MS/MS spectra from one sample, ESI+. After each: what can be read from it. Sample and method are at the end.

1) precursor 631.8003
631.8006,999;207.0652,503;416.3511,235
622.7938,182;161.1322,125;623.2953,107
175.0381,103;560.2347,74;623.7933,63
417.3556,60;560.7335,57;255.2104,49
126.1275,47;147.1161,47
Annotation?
Fragments with one fitting formula: 161.1322 C12H17+, 126.1275 C8H16N+. Retention time: 3.7 min.

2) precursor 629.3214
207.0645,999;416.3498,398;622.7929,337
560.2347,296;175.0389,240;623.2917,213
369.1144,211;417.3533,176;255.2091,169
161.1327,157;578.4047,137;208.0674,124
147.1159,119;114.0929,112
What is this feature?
Fragments with one fitting formula: 161.1327 C12H17+. Retention time: 3.7 min.

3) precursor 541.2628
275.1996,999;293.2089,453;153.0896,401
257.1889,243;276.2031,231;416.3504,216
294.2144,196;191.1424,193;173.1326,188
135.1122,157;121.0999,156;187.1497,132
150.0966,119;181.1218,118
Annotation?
Peaks explained: 293.2089 C18H29O3+, 275.1996 C18H27O2+. C27H41O11+; most likely C27H40O11 as [M+H]+. No structure assigned. Retention time: 3.6 min.

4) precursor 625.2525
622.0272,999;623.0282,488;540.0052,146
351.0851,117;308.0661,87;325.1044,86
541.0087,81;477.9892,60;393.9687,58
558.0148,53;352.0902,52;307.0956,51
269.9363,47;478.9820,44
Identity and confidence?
Ion formula probably C36H37N2O8+. Some main peaks are unassigned, so the spectrum may be mixed. Retention time: 4.3 min.

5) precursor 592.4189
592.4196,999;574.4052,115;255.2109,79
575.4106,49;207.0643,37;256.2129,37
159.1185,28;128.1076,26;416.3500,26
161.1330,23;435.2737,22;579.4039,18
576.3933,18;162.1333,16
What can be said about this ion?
Fragment formulas: 255.2109 C19H27+, 207.0643 C11H11O4+. C34H58NO7+; most likely C34H57NO7 as [M+H]+. No structure assigned. Retention time: 3.6 min.

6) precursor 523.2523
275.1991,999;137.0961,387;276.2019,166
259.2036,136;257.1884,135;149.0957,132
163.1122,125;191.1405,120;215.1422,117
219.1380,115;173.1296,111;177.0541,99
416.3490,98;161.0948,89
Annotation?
Peaks explained: 275.1991 C18H27O2+, 137.0961 C9H13O+. Ion formula probably C27H39O10+. Retention time: 3.8 min.
Possible structures for C27H38O10 [M+H]+ (probability): CC(C=CC1=C(C)C(=O)CCC1(C)C)=CC=CC(C)OC1OC(COC(=O)CC(=O)O)C(O)C(O)C1O (in silico), p=0.12; none of these, p=0.88

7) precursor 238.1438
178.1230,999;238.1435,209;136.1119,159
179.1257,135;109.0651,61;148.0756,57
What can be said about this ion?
Precursor loses C2H4O2 to 178.1230. C13H20NO3+; most likely C13H19NO3 as [M+H]+. No structure assigned. Retention time: 4.3 min.

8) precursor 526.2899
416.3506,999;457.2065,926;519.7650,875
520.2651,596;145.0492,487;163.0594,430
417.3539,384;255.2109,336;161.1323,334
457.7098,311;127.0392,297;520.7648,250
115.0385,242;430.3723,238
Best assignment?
Fragments with one fitting formula: 161.1323 C12H17+. Retention time: 3.7 min.

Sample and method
Organism: Solanum lycopersicum
Acquired on: maXis
Study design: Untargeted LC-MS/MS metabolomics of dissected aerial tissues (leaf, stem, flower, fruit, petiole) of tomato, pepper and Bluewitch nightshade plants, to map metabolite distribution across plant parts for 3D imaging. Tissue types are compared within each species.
Run details: method: maXis QTOF, C18, positive mode; material: petiole
Data set: 3D Nightshade MaXis
MassIVE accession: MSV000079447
